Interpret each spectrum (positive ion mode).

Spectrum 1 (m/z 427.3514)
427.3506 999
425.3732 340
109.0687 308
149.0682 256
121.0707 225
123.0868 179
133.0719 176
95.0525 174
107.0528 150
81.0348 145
Unassigned. Retention 7.6 min.

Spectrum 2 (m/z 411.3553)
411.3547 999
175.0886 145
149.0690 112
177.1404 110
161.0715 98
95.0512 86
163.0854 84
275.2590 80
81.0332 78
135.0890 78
Low-mass fragments fit 81.0332 C5H5O+. Retention 7.8 min.

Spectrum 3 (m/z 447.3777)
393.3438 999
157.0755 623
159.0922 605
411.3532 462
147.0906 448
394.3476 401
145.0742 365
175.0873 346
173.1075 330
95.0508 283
Low-mass fragments fit 173.1075 C11H13N2+, 159.0922 C10H11N2+, 157.0755 C10H9N2+. Possible markers: 159.0922 (tryptophan immonium). Retention 7.1 min.

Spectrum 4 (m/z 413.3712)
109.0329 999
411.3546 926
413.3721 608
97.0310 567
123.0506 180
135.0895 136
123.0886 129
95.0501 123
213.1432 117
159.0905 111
Unassigned. Retention 8.0 min.

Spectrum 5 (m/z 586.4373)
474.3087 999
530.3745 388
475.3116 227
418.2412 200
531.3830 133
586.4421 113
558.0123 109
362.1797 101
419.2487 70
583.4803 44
Best ion formula, uncertain: C36H61NO3P+. This scan alone may not settle the call. Retention 7.9 min.

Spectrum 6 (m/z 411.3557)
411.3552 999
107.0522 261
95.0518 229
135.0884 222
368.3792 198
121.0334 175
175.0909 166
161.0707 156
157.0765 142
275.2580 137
Low-mass fragments fit 157.0765 C10H9N2+. Retention 7.8 min.

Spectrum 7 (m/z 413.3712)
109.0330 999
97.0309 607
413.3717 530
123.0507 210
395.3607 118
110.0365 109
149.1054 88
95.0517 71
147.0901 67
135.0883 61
Losses from the precursor: H2O to 395.3607. Retention 8.0 min.

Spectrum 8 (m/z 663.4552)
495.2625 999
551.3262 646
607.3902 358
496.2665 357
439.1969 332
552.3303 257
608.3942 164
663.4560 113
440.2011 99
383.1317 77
Composition C42H64O4P+; not identified further. This scan alone may not settle the call. Retention 8.3 min.

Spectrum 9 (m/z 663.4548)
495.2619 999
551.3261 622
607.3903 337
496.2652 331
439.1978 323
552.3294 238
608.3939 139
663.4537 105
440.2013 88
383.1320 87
Composition C42H64O4P+; not identified further. This scan alone may not settle the call. Retention 8.3 min.

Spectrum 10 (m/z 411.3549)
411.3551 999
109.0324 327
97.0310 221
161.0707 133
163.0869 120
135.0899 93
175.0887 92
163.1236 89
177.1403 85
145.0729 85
Low-mass fragments fit 161.0707 C9H9N2O+. Retention 8.0 min.

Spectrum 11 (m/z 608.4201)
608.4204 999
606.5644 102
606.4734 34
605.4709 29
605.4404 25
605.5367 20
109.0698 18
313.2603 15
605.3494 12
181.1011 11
Best ion formula, uncertain: C36H60NNaO3P+. Another ion of the same compound would help confirm this. Retention 8.0 min.

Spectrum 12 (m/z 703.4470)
551.3264 999 C32H49NaO4P+ (C10H16O lost)
495.2632 901 C28H41NaO4P+
607.3911 765 C38H56O4P+ (C4H9NaO lost)
663.4556 480 C42H64O4P+ (HNaO lost)
439.1982 139
701.4141 82
552.3329 41
496.2653 37
608.3932 29
383.1324 20
Best ion formula, uncertain: C42H65NaO5P+. Retention 8.4 min.

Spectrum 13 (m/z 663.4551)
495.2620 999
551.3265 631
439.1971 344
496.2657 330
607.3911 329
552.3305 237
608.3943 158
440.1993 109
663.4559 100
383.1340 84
Composition C42H64O4P+; not identified further. This scan alone may not settle the call. Retention 8.3 min.

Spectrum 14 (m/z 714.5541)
262.2373 999 C14H32NO3+
263.2414 242
516.4737 226
534.4836 145
280.2489 116
250.2359 99
272.2438 90
536.5046 76 C34H66NO3+ (C6H10O6 lost)
517.4803 67
535.4904 62
A weak lead: HexCer 34:2;O3, C40H75NO9, [M+H]+. Retention 7.0 min.

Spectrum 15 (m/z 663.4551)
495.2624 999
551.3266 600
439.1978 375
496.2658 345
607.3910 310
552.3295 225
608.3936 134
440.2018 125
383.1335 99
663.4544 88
Composition C42H64O4P+; not identified further. This scan alone may not settle the call. Retention 8.4 min.

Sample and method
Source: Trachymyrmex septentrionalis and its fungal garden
MS platform: impact HD
Study design: Extracts of Trachymyrmex septentrionalis fungus gardens were collected on sampling trips in New Jersey (2017) and North Carolina (2019) and profiled by LC-MS/MS. The design is observational, comparing sampling region and garden chamber, with blanks, QC and standards included.
Sample: latitude and longitude as deposited: 34.58 N, 78.45 W; material: fungus garden; extract: dichloromethane:methanol 2:1
Title: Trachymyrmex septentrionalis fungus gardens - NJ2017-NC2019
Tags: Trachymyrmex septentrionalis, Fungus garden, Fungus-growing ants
